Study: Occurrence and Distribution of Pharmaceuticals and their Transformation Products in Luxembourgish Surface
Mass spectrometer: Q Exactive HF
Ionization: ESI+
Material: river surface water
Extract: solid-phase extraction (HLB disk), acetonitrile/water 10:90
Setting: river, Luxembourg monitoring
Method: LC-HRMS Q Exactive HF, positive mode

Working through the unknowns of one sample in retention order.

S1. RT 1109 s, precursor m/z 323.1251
323.1263 100 precursor
305.1554 7
98.9844 6
291.1931 4
95.0857 4 C7H11+
214.1315 4
277.1598 3
109.1016 3 C8H13+
123.1172 3 C9H15+
305.1918 3
81.0700 3 C6H9+
107.0859 3 C8H11+
121.1016 3 C9H13+
149.1330 3 C11H17+
263.1441 3
157.1019 3 C12H13+
145.1018 2 C11H13+
161.1330 2 C12H17+
147.1173 2 C11H15+
143.0860 2 C11H11+
69.0701 2 C5H9+
186.1361 2
Call: Best ion formula, uncertain: C18H20NaO4+.

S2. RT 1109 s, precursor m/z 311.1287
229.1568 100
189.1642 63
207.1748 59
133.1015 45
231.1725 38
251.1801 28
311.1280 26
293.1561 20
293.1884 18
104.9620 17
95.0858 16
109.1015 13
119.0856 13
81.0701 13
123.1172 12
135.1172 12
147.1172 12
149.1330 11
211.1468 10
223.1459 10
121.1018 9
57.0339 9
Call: Best ion formula, uncertain: C19H19O4+. This scan alone may not settle the call.

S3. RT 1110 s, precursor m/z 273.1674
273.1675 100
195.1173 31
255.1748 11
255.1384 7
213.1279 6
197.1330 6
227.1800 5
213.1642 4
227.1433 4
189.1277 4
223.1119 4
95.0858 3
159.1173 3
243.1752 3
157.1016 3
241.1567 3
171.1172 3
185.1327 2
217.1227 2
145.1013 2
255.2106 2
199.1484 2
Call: By mass alone: 171.1172 C13H15+, 159.1173 C12H15+, 157.1016 C12H13+, 145.1013 C11H13+, 95.0858 C7H11+. Formula: undetermined. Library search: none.
